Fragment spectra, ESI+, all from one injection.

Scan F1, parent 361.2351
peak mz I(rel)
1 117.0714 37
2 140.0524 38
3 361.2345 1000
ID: Ion formula probably C20H34NaO4+. A better scan would help confirm this. Elutes at 6.1 min.

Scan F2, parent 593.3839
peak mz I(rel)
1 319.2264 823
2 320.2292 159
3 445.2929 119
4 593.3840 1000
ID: Likely formula C35H54O6 ([M+Na]+, ion C35H54NaO6+). Another ion of the same compound would help confirm this. Estimated probability 0.89. Elutes at 6.5 min.

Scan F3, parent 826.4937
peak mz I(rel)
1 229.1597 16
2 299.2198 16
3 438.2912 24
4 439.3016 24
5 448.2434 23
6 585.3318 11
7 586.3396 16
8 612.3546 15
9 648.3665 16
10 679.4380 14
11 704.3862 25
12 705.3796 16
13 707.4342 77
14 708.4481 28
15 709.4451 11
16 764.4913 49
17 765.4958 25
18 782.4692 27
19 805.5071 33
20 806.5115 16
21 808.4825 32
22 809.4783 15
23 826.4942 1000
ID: Likely formula C42H69N5O10 ([M+Na]+, ion C42H69N5NaO10+). Likely class: Peptidomimetics. Another ion of the same compound would help confirm this. Estimated probability 0.88. Elutes at 6.5 min.
Peak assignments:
229.1597: C16H21O+
709.4451: C41H61N2O8+
764.4913: C41H67N5NaO7+ loss of CH2O3
808.4825: C42H67N5NaO9+ loss of H2O
826.4942: C42H69N5NaO10+ (precursor)

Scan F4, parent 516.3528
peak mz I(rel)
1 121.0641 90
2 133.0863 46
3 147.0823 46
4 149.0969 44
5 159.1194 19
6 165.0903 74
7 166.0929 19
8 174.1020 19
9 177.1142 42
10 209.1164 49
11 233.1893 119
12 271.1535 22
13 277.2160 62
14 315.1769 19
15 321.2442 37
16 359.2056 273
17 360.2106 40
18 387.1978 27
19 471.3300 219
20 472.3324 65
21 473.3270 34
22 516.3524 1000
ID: Ion formula probably C27H50NO8+. Estimated probability 0.69. Elutes at 6.6 min.
Candidates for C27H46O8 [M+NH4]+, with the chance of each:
17% CC(C)(C)CC(C)(C)c1ccc(OCCOCCOCCOCCOCCOCCOC=O)cc1 (in silico)
83% something else
Peak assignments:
121.0641: C8H9O+
149.0969: C10H13O+
165.0903: C10H13O2+
209.1164: C12H17O3+
233.1893: C16H25O+
271.1535: C14H23O5+
277.2160: C18H29O2+
321.2442: C20H33O3+
359.2056: C18H31O7+
471.3300: C26H47O7+ loss of CH3NO
516.3524: C27H50NO8+ (precursor)

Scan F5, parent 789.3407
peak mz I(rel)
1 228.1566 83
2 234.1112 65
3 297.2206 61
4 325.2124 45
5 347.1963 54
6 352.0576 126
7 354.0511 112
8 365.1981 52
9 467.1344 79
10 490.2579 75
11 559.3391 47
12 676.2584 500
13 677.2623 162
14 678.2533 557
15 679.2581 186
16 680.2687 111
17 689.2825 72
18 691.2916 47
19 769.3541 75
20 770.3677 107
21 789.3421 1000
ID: Ion formula probably C37H59BrN4NaO8+. Another ion of the same compound would help confirm this. Estimated probability 0.71. Elutes at 6.7 min.
Peak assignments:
228.1566: C10H23NNaO3+
467.1344: C16H33BrN2NaO7+
689.2825: C35H50BrN2O7+
789.3421: C37H59BrN4NaO8+ (precursor)

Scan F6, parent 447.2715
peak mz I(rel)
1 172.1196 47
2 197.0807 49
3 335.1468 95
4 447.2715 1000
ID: Ion formula probably C24H40NaO6+. Estimated probability 0.89. Elutes at 6.9 min.
Candidates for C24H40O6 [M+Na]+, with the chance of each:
10% dioctan-2-yl 2,5-dioxocyclohexane-1,4-dicarboxylate, CCCCCCC(C)OC(=O)C1CC(=O)C(C(=O)OC(C)CCCCCC)CC1=O
3% dioctyl 3,6-dioxocyclohexane-1,2-dicarboxylate, CCCCCCCCOC(=O)C1C(=O)CCC(=O)C1C(=O)OCCCCCCCC
87% something else
Peak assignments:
197.0807: C10H13O4+
335.1468: C16H24NaO6+
447.2715: C24H40NaO6+ (precursor)

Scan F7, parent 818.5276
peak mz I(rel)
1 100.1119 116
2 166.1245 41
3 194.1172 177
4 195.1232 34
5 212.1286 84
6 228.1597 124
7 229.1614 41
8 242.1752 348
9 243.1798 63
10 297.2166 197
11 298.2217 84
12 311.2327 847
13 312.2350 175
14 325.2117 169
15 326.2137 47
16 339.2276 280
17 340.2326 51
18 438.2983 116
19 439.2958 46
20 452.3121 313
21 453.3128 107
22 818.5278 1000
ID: Likely formula C43H71N5O10 ([M+H]+, ion C43H72N5O10+). Another ion of the same compound would help confirm this. Estimated probability 0.88. Elutes at 7.0 min.
Peak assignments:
100.1119: C6H14N+
194.1172: C11H16NO2+
212.1286: C11H18NO3+
228.1597: C12H22NO3+
242.1752: C13H24NO3+
297.2166: C16H29N2O3+
311.2327: C17H31N2O3+
325.2117: C17H29N2O4+
339.2276: C18H31N2O4+
439.2958: C27H39N2O3+
452.3121: C24H42N3O5+
818.5278: C43H72N5O10+ (precursor)

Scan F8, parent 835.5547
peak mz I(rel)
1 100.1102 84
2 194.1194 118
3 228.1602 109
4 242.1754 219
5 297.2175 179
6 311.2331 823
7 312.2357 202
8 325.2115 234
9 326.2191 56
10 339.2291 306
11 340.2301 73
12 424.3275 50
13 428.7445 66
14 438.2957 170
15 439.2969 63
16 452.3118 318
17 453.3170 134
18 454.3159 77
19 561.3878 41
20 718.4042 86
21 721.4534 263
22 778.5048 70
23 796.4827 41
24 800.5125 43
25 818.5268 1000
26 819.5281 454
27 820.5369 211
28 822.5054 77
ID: Likely formula C43H71N5O10 ([M+NH4]+, ion C43H75N6O10+). Another ion of the same compound would help confirm this. Estimated probability 0.88. Elutes at 7.0 min.
Peak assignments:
228.1602: C12H22NO3+
242.1754: C13H24NO3+
297.2175: C16H29N2O3+
311.2331: C17H31N2O3+
438.2957: C23H40N3O5+
452.3118: C24H42N3O5+
800.5125: C43H70N5O9+ loss of H2O + NH3
818.5268: C43H72N5O10+ loss of NH3

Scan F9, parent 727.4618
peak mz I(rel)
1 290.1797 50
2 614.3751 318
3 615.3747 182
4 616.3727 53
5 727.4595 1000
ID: Likely formula C38H64N4O8 ([M+Na]+, ion C38H64N4NaO8+). Likely class: Peptidomimetics. A better scan would help confirm this. Estimated probability 0.89. Elutes at 7.1 min.
Candidates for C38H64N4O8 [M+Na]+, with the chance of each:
12% C=CCCCCC1OC(=O)C(C(C)C)N(C)C(=O)C2CCCN2C(=O)C(C(C)CC)OC(=O)C(C(C)C)N(C)C(=O)C(C(C)C)NC(=O)C1C (in silico)
88% something else
Peak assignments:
614.3751: C32H53N3NaO7+
727.4595: C38H64N4NaO8+ (precursor)

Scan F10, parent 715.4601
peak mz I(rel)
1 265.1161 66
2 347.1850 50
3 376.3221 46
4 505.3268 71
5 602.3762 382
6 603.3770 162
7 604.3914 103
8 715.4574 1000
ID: Likely formula C37H64N4O8 ([M+Na]+, ion C37H64N4NaO8+). Likely class: Peptidomimetics. Estimated probability 0.80. Elutes at 7.2 min.
Candidates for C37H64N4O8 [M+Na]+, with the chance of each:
48% Veraguamide I, (rel)-, CCCCCC1OC(=O)C(C(C)C)N(C)C(=O)C2CCCN2C(=O)C(C(C)CC)OC(=O)C(C(C)C)N(C)C(=O)C(C(C)C)N=C(O)C1C
4% CCCCCCC1OC(=O)C(C(C)C)N(C)C(=O)C2CCCN2C(=O)C(C(C)C)OC(=O)C(C(C)C)N(C)C(=O)C(C(C)C)NC(=O)C1C (in silico)
48% something else
Peak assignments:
265.1161: C11H18N2NaO4+
376.3221: C24H42NO2+
715.4574: C37H64N4NaO8+ (precursor)

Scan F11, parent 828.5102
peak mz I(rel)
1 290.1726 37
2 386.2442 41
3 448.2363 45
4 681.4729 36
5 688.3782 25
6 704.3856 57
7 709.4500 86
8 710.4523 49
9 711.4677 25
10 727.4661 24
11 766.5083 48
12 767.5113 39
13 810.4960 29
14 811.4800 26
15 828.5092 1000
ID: Likely formula C42H71N5O10 ([M+Na]+, ion C42H71N5NaO10+). Likely class: Peptidomimetics. Another ion of the same compound would help confirm this. Estimated probability 0.80. Elutes at 7.3 min.
Peak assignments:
766.5083: C41H69N5NaO7+ loss of CH2O3
810.4960: C42H69N5NaO9+ loss of H2O
811.4800: C42H68N4NaO10+ loss of NH3
828.5092: C42H71N5NaO10+ (precursor)

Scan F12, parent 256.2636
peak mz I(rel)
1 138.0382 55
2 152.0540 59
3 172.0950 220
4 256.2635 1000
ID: Ion formula probably C16H34NO+. Elutes at 7.7 min.

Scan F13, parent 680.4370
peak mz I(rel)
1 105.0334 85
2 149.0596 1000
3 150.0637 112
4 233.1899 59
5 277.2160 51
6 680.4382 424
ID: [M+NH4]+ of C37H58O10; best candidate, uncertain: CCCCCCCCc1ccc(OCCOCCOCCOCCOCCOCCOCCOCCOC(=O)c2ccccc2)cc1. Estimated probability 0.68. Elutes at 7.9 min.
Candidates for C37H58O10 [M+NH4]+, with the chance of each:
68% CCCCCCCCc1ccc(OCCOCCOCCOCCOCCOCCOCCOCCOC(=O)c2ccccc2)cc1
32% something else
Peak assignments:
105.0334: C7H5O+
149.0596: C9H9O2+
233.1899: C16H25O+
277.2160: C18H29O2+
680.4382: C37H62NO10+ (precursor)

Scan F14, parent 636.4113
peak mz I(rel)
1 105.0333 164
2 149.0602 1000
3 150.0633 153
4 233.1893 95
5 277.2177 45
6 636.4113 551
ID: Likely formula C35H54O9 ([M+NH4]+, ion C35H58NO9+). Likely class: Benzene and substituted derivatives. Estimated probability 0.89. Elutes at 8.0 min.
Candidates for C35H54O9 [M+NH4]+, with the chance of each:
17% CC(C)(C)CC(C)(C)c1ccc(OCCOCCOCCOCCOCCOCCOCCOC(=O)c2ccccc2)cc1 (in silico)
4% CCCCCCCCc1ccc(OCCOCCOCCOCCOCCOCCOCCOC(=O)c2ccccc2)cc1
79% something else
Peak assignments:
105.0333: C7H5O+
149.0602: C9H9O2+
233.1893: C16H25O+
277.2177: C18H29O2+
636.4113: C35H58NO9+ (precursor)

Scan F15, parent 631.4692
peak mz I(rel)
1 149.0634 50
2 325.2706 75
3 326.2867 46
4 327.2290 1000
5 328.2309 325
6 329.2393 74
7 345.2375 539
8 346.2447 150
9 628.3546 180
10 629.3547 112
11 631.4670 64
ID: Ion formula probably C40H64NaO4+. Estimated probability 0.72. Elutes at 8.1 min.
Peak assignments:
325.2706: C18H38NaO3+
327.2290: C20H32NaO2+
345.2375: C20H34NaO3+
631.4670: C40H64NaO4+ (precursor)

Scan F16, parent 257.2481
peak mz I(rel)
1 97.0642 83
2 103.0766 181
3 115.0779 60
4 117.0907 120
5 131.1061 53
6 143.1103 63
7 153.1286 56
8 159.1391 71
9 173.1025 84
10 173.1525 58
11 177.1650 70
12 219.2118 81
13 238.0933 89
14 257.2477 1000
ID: Composition C16H33O2+; not identified further. A better scan would help confirm this. Elutes at 8.7 min.

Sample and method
Sample origin: Cyanobacteria
Instrument: maXis
Project: Cyanobacteria Plate 32 33 34
Tags: cyanobacterial extracts
